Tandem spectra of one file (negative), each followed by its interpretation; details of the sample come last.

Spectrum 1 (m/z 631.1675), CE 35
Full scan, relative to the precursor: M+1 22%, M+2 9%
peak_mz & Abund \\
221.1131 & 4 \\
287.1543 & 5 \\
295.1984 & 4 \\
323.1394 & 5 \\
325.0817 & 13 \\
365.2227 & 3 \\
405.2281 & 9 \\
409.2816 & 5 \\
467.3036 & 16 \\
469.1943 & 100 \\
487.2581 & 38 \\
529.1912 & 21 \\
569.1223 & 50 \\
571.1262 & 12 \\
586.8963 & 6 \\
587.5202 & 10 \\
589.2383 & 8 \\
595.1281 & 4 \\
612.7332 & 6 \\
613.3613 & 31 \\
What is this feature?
Ion formula probably C30H31O15-. This scan alone may not settle the call. Much of the strong signal is not assigned to this ion. Observed at 53.9 min.

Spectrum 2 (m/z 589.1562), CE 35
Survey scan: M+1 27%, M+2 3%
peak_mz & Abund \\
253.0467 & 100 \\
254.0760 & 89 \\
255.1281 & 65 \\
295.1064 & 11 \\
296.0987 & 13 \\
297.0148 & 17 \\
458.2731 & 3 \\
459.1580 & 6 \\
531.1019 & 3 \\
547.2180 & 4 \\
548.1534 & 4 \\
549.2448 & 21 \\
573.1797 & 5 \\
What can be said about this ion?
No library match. Tentative formulas, best first: C20H35N2O14P2-, score 0.14. Observed at 53.9 min.

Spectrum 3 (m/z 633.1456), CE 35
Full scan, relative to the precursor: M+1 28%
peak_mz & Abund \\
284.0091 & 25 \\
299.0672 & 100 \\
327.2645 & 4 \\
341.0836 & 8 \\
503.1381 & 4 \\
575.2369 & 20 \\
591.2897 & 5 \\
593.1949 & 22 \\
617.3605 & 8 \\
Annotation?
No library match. Tentative formulas, best first: C21H35N2O16P2-, score 0.25. Observed at 53.8 min.

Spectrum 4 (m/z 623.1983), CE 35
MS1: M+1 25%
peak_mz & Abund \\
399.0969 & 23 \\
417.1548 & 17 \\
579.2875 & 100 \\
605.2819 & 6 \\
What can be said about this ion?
Ion formula probably C29H35O15-. Much of the strong signal is not assigned to this ion. Observed at 53.9 min.

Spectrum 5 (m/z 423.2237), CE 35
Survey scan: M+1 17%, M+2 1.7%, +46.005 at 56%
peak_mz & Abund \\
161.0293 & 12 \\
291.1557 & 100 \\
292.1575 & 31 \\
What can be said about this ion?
Ion formula probably C19H35O10-. Another ion of the same compound would help confirm this. Much of the strong signal is not assigned to this ion. Observed at 53.9 min.

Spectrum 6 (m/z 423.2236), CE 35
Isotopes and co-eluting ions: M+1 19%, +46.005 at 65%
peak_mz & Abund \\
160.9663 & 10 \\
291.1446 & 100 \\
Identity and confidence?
Ion formula probably C19H35O10-. Another ion of the same compound would help confirm this. Confidence 0.70. Observed at 53.8 min.
Peak assignments: 291.1446: C13H23O7-

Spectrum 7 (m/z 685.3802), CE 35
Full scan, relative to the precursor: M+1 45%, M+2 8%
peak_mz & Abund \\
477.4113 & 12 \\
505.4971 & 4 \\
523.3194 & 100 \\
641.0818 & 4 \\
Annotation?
Ion formula probably C35H57O13-. Much of the strong signal is not assigned to this ion. Observed at 54.0 min.

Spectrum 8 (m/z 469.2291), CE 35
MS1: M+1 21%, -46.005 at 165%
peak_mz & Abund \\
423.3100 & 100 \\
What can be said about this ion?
Ion formula probably C20H37O12-. This scan alone may not settle the call. Much of the strong signal is not assigned to this ion. Observed at 53.9 min.

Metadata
Listed for the study as a whole: Petroselinum crispum, blank sample
MS platform: LTQ-FT (Thermo Fisher Scientific)
Run details: treatment: greenhouse grown, 34S labeled; organism: Petroselinum crispum; tissue: shoot; cultivar: Paramount
Dataset: LC-MS analysis of parsley
Accession: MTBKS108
